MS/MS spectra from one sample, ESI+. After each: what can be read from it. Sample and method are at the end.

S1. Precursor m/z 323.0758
large (above 25% of base peak) at m/z 119.049 [C8H7O+]	147.044 [C9H7O2+]	175.038 [C10H7O3+]	207.064 [C11H11O4+].
medium (5-25%) at m/z 91.056	157.038	176.042	179.070 [C10H11O3+]	208.067.
small (below 5%) at m/z 120.050	132.013	133.028	145.030	148.048	149.022	163.039	164.048	177.046.
Result: Ion C15H15O8+, likely [M+H]+ of C15H14O8; structure open. Likely class: Cinnamic acids and derivatives. It comes off at 3.8 min.

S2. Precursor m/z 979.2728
large (above 25% of base peak) at m/z 207.064 [C11H11O4+]	287.054 [C15H11O6+]	351.107 [C17H19O8+]	369.118 [C17H21O9+].
medium (5-25%) at m/z 208.069	288.057	352.111	370.121	449.109 [C21H21O11+]	450.111.
small (below 5%) at m/z 127.038	175.039	209.071	225.075	289.060	291.084	292.090	371.122	611.160.
Result: [M+H]+ of C44H50O25; a weak lead is COc1cc(C=CC(=O)OC2C(OC3C(Oc4c(-c5ccc(O)cc5)oc5cc(OC6OC(CO)C(O)C(O)C6O)cc(O)c5c4=O)OC(CO)C(O)C3O)OC(CO)C(O)C2O)cc(OC)c1O or something close to it. Likely class: Flavonoids. It comes off at 3.3 min.
Ranked candidates for C44H50O25 [M+H]+: COc1cc(C=CC(=O)OC2C(OC3C(Oc4c(-c5ccc(O)cc5)oc5cc(OC6OC(CO)C(O)C(O)C6O)cc(O)c5c4=O)OC(CO)C(O)C3O)OC(CO)C(O)C2O)cc(OC)c1O (0.11); COc1cc(C=CC(=O)OC2C(Oc3c(-c4ccc(O)cc4)oc4cc(OC5OC(CO)C(O)C(O)C5OC5OC(CO)C(O)C(O)C5O)cc(O)c4c3=O)OC(CO)C(O)C2O)cc(OC)c1O (0.10); COc1cc(C=CC(=O)OCC2OC(OC3C(Oc4c(-c5ccc(O)cc5)oc5cc(OC6OC(CO)C(O)C(O)C6O)cc(O)c5c4=O)OC(CO)C(O)C3O)C(O)C(O)C2O)cc(OC)c1O (0.04); something else (0.75)

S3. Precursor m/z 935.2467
large (above 25% of base peak) at m/z 163.039 [C9H7O3+]	287.055 [C15H11O6+]	325.092 [C15H17O8+].
medium (5-25%) at m/z 127.040 [C6H7O3+]	164.042	288.058	307.081 [C15H15O7+]	326.095	449.108 [C21H21O11+]	450.113.
small (below 5%) at m/z 145.029	181.050	247.062	289.064	308.083	327.095	451.114.
Result: [M+H]+ of C42H46O24; a weak lead is O=C(C=Cc1ccc(O)c(O)c1)OC1C(OC2C(Oc3c(-c4ccc(O)cc4)oc4cc(OC5OC(CO)C(O)C(O)C5O)cc(O)c4c3=O)OC(CO)C(O)C2O)OC(CO)C(O)C1O or something close to it. Likely class: Flavonoids. It comes off at 3.2 min.
Ranked candidates for C42H46O24 [M+H]+: O=C(C=Cc1ccc(O)c(O)c1)OC1C(OC2C(Oc3c(-c4ccc(O)cc4)oc4cc(OC5OC(CO)C(O)C(O)C5O)cc(O)c4c3=O)OC(CO)C(O)C2O)OC(CO)C(O)C1O (0.36); O=C(C=Cc1ccc(O)c(O)c1)OC1C(O)C(CO)OC(OC2C(Oc3c(-c4ccc(O)cc4)oc4cc(OC5OC(CO)C(O)C(O)C5O)cc(O)c4c3=O)OC(CO)C(O)C2O)C1O (0.06); O=C(C=Cc1ccc(O)c(O)c1)OCC1OC(OC2C(Oc3c(-c4ccc(O)cc4)oc4cc(OC5OC(CO)C(O)C(O)C5O)cc(O)c4c3=O)OC(CO)C(O)C2O)C(O)C(O)C1O (0.06); O=C(C=Cc1ccc(O)c(O)c1)OCC1OC(Oc2c(-c3ccc(O)cc3)oc3cc(OC4OC(CO)C(O)C(O)C4O)cc(O)c3c2=O)C(OC2OC(CO)C(O)C(O)C2O)C(O)C1O (0.06); something else (0.46)

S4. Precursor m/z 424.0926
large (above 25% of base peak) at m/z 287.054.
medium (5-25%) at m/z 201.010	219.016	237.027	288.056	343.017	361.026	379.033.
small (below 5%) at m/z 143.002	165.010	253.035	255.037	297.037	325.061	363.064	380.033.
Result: Best ion formula, uncertain: C17H20NaO11+. What was isolated is the M+1 isotope of that ion. It comes off at 2.9 min.

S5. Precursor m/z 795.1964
large (above 25% of base peak) at m/z 347.094 [C12H20NaO10+]	633.142 [C27H30NaO16+]	795.197 [C33H40NaO21+ precursor].
medium (5-25%) at m/z 287.055 [C15H11O6+]	348.098	381.071	471.087 [C21H20NaO11+]	634.147.
small (below 5%) at m/z 127.037 [C4H8NaO3+]	145.047 [C4H10NaO4+]	185.049	219.015	288.055	349.096 [C10H21O13+]	363.058	449.110	450.114	622.021	631.133	635.108	635.147	649.106.
Result: [M+Na]+ of C33H40O21; a weak lead is O=c1c(OC2OC(CO)C(O)C(O)C2O)c(-c2ccc(O)cc2)oc2cc(OC3OC(CO)C(O)C(O)C3OC3OC(CO)C(O)C(O)C3O)cc(O)c12 or something close to it. Likely class: Flavonoids. It comes off at 2.9 min.
Ranked candidates for C33H40O21 [M+Na]+: Kaempferol 3-sophoroside-7-glucoside, O=c1c(OC2OC(CO)C(O)C(O)C2OC2OC(CO)C(O)C(O)C2O)c(-c2ccc(O)cc2)oc2cc(OC3OC(CO)C(O)C(O)C3O)cc(O)c12 (0.07); O=c1c(OC2OC(CO)C(O)C(O)C2O)c(-c2ccc(O)cc2)oc2cc(OC3OC(CO)C(O)C(O)C3OC3OC(CO)C(O)C(O)C3O)cc(O)c12 (0.05); something else (0.88)

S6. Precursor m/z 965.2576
large (above 25% of base peak) at m/z 193.049 [C10H9O4+]	287.055 [C15H11O6+]	355.102 [C16H19O9+].
medium (5-25%) at m/z 194.052	288.058	337.092 [C16H17O8+]	356.105	449.106 [C21H21O11+].
small (below 5%) at m/z 127.039	161.023	195.054	211.061	277.070	289.066	338.094	357.107	450.110.
Result: [M+H]+ of C43H48O25; a weak lead is COc1cc(C=CC(=O)OC2C(OC3C(Oc4c(-c5ccc(O)cc5)oc5cc(OC6OC(CO)C(O)C(O)C6O)cc(O)c5c4=O)OC(CO)C(O)C3O)OC(CO)C(O)C2O)cc(O)c1O or something close to it. It comes off at 3.1 min.
Ranked candidates for C43H48O25 [M+H]+: COc1cc(C=CC(=O)OC2C(OC3C(Oc4c(-c5ccc(O)cc5)oc5cc(OC6OC(CO)C(O)C(O)C6O)cc(O)c5c4=O)OC(CO)C(O)C3O)OC(CO)C(O)C2O)cc(O)c1O (0.15); something else (0.85)

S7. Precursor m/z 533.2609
large (above 25% of base peak) at m/z 175.039 [C10H7O3+]	207.064 [C11H11O4+]	533.258 [C25H41O12+ precursor].
medium (5-25%) at m/z 114.102	147.045 [C9H7O2+]	205.049 [C11H9O4+]	208.069	318.145	336.180	337.182.
small (below 5%) at m/z 131.126	157.109	166.069	319.148.
Result: Ion C25H41O12+, likely [M+H]+ of C25H40O12; structure open. A better scan would help confirm this. It comes off at 3.7 min.

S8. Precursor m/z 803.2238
large (above 25% of base peak) at m/z 317.065 [C16H13O7+].
medium (5-25%) at m/z 318.069	479.118 [C22H23O12+]	480.123.
small (below 5%) at m/z 85.030	127.039	145.049	319.071	481.124.
Result: [M+H]+ of C34H42O22; a weak lead is Isorhamnetin 3-gentiobioside-7-glucoside, COc1cc(-c2oc3cc(OC4OC(CO)C(O)C(O)C4O)cc(O)c3c(=O)c2OC2OC(COC3OC(CO)C(O)C(O)C3O)C(O)C(O)C2O)ccc1O or something close to it. Likely class: Flavonoids. It comes off at 3.4 min.
Ranked candidates for C34H42O22 [M+H]+: COc1cc(-c2oc3cc(OC4OC(COC5OC(CO)C(O)C(O)C5O)C(O)C(O)C4O)cc(O)c3c(=O)c2OC2OC(CO)C(O)C(O)C2O)ccc1O (0.21); Brassicoside, COc1cc(-c2oc3cc(OC4OC(CO)C(O)C(O)C4O)cc(O)c3c(=O)c2OC2OC(CO)C(O)C(O)C2OC2OC(CO)C(O)C(O)C2O)ccc1O (0.05); COc1cc(-c2oc3cc(OC4OC(CO)C(O)C(O)C4OC4OC(CO)C(O)C(O)C4O)cc(O)c3c(=O)c2OC2OC(CO)C(O)C(O)C2O)ccc1O (in silico) (0.05); Isorhamnetin 3-gentiobioside-7-glucoside, COc1cc(-c2oc3cc(OC4OC(CO)C(O)C(O)C4O)cc(O)c3c(=O)c2OC2OC(COC3OC(CO)C(O)C(O)C3O)C(O)C(O)C2O)ccc1O (0.04); something else (0.65)

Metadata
Source given for the study: food metagenome
MS platform: maXis
Material: food
Extract: ethanol-water
Method: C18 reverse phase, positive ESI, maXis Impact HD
Dataset: GFOP - Food - Plate1-26;28
Accession: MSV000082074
